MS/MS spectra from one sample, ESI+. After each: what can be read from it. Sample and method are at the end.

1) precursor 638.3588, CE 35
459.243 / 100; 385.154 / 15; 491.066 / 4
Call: Ranked ion formulas (unconfirmed): C39H48N3O5+ (score 0.18, explains 85%). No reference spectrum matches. Retention time: 39.2 min.

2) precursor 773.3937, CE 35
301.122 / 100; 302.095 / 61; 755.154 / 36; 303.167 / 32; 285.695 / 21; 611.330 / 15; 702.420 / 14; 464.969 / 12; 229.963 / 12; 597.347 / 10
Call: Ion formula probably C38H61O16+. A better scan would help confirm this. Retention time: 39.6 min.

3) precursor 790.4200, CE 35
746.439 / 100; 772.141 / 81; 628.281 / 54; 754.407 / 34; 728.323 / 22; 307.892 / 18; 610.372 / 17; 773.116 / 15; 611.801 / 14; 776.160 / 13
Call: Ion formula probably C38H64NO16+. This ion alone may not settle the call. Retention time: 39.7 min.

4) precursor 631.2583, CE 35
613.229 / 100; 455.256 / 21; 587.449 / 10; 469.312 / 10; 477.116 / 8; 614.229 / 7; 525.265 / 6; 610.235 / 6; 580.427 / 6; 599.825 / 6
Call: Ranked ion formulas (unconfirmed): C30H39N4O11+ (score 0.28, explains 42%). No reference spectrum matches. Retention time: 40.4 min.

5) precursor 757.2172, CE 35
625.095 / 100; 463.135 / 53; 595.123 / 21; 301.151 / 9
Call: Ranked ion formulas (unconfirmed): C38H37N4O11S+ (score 0.09, explains 89%). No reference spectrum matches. Retention time: 40.8 min.

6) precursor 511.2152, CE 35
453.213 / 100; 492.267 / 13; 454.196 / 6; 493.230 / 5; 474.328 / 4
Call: Ranked ion formulas (unconfirmed): C24H32N4NaO7+ (score 0.09, explains 56%). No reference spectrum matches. Retention time: 41.1 min.

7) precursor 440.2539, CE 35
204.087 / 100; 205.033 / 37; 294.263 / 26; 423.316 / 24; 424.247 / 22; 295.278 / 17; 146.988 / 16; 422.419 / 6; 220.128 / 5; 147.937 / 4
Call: Ion formula probably C25H34N3O4+. A better scan would help confirm this. Some main peaks are unassigned, so the spectrum may be mixed. Retention time: 41.4 min.

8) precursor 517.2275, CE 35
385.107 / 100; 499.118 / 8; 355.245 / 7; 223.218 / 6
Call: Ranked ion formulas (unconfirmed): C29H35FKN2O3+ (score 0.12, explains 78%). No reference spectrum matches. Retention time: 41.5 min.

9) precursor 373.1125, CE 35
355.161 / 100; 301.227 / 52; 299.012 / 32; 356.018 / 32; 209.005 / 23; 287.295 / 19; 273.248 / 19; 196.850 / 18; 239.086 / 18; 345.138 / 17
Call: No formula scored well. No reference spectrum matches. Retention time: 41.9 min.

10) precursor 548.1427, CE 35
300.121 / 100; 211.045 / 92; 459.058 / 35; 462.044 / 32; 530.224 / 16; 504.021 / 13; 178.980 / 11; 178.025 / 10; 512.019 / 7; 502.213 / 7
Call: No formula scored well. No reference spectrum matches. Retention time: 42.1 min.

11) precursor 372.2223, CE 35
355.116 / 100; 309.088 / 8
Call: Likely siloxane background ion. A better scan would help confirm this. Retention time: 42.3 min.

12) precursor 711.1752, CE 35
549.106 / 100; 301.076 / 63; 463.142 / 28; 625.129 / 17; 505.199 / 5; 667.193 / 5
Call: Ranked ion formulas (unconfirmed): C25H36N4O18P+ (score 0.09, explains 96%). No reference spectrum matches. Retention time: 42.4 min.

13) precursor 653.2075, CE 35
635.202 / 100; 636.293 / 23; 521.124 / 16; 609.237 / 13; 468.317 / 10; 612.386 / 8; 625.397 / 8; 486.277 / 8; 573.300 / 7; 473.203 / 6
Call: Ion formula probably C30H37O16+. Retention time: 42.6 min.

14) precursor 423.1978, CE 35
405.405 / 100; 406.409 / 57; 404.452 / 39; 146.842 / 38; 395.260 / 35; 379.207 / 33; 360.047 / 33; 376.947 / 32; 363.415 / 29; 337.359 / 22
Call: Mass differences fit CO2 to 379.207. No formula scored well. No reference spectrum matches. Retention time: 42.8 min.

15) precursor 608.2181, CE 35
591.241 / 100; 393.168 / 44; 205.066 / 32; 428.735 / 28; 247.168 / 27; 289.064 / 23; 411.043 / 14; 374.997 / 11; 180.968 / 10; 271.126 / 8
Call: Ion formula probably C25H38NO16+. Retention time: 43.3 min.

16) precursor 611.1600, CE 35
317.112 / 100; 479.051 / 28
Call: Composition C27H31O16+; not identified further. A better scan would help confirm this. Some main peaks are unassigned, so the spectrum may be mixed. Retention time: 43.3 min.

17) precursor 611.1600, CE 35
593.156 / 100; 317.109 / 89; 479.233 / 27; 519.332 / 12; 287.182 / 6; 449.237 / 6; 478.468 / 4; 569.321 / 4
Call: Ion formula probably C27H31O16+. A better scan would help confirm this. Retention time: 44.5 min.

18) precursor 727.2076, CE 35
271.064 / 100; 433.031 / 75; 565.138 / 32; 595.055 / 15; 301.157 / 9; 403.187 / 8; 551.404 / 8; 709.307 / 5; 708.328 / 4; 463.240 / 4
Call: Ranked ion formulas (unconfirmed): C24H43N2O21S+ (score 0.24, explains 72%). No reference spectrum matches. Retention time: 44.6 min.

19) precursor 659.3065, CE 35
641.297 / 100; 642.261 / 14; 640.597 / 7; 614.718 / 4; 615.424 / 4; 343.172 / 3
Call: Mass differences fit H2O to 641.297. Ranked ion formulas (unconfirmed): C34H42F3N4O6+ (score 0.93, explains 55%). If right, neutral C34H41F3N4O6, [M+H]+. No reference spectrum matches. Retention time: 45.2 min.

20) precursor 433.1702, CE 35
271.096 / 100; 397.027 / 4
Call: Ranked ion formulas (unconfirmed): C19H29O11+ (score 0.74, explains 61%). If right, neutral C19H28O11, [M+H]+. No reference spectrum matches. Retention time: 46.0 min.

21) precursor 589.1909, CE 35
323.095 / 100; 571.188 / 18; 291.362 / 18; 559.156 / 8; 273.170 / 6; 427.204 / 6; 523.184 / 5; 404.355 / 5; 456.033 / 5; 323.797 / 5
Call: No formula scored well. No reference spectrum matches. Retention time: 46.8 min.

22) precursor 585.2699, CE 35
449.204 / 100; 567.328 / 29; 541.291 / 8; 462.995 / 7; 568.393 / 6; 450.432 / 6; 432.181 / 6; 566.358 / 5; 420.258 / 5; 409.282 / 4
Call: Ranked ion formulas (unconfirmed): C23H46N4O9PS+ (score 0.20, explains 58%). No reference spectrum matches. Retention time: 47.9 min.

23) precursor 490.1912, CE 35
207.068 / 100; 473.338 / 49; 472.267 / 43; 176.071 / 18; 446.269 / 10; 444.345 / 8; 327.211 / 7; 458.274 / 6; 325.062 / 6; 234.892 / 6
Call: Ion formula probably C21H32NO12+. Retention time: 48.1 min.
Assigned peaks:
  m/z 176.071 C10H10NO2+
  m/z 207.068 C14H9NO+•

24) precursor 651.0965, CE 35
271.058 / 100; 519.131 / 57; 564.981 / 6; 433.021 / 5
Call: Ranked ion formulas (unconfirmed): C29H24NaO16+ (score 0.12, explains 75%). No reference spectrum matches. The spectrum may be mixed. Retention time: 48.7 min.

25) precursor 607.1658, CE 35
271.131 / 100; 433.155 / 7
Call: Ion formula probably C28H31O15+. A better scan would help confirm this. Retention time: 50.0 min.

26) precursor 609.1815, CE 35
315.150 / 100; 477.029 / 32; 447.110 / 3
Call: Ion formula probably C28H33O15+. A better scan would help confirm this. Some main peaks are unassigned, so the spectrum may be mixed. Retention time: 50.3 min.

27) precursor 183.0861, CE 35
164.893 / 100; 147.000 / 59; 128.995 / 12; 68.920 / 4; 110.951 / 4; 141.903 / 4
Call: Ion formula probably C6H15O6+. Some main peaks are unassigned, so the spectrum may be mixed. Retention time: 51.3 min.

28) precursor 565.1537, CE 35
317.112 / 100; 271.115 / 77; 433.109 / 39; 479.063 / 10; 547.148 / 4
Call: Ion formula probably C26H29O14+. A better scan would help confirm this. Retention time: 51.5 min.

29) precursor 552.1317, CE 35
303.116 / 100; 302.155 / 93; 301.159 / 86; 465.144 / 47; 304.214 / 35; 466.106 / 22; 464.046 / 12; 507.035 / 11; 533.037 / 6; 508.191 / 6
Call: Ranked ion formulas (unconfirmed): C20H30N3O11S2+ (score 0.20, explains 79%). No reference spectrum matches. Retention time: 51.5 min.

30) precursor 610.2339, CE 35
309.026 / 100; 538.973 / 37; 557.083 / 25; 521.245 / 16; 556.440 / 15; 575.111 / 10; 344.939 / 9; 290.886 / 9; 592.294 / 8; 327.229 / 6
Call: Ion formula probably C25H40NO16+. A better scan would help confirm this. Retention time: 51.5 min.
Assigned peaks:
  m/z 521.245 C23H39NO12+•

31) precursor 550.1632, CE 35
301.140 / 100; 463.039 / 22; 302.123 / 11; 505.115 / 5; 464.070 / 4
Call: No formula scored well. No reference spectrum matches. The spectrum may be mixed. Retention time: 51.5 min.

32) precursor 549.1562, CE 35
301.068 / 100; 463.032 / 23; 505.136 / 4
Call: Ranked ion formulas (unconfirmed): C24H30NaO13+ (score 0.56, explains 69%). If right, neutral C24H30O13, [M+Na]+. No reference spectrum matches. The spectrum may be mixed. Retention time: 51.5 min.

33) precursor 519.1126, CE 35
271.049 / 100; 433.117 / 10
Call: Ion formula probably C24H23O13+. A better scan would help confirm this. Some main peaks are unassigned, so the spectrum may be mixed. Retention time: 51.9 min.

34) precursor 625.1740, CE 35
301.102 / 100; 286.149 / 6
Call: Ion formula probably C28H33O16+. Retention time: 52.0 min.
Assigned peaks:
  m/z 301.102 C24H13+

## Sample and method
Listed for the study as a whole: Petroselinum crispum, blank sample
Instrument: LTQ-FT (Thermo Fisher Scientific)
This injection: cultivar: Paramount; tissue: shoot; treatment: greenhouse grown; organism: Petroselinum crispum
Study: LC-MS analysis of parsley
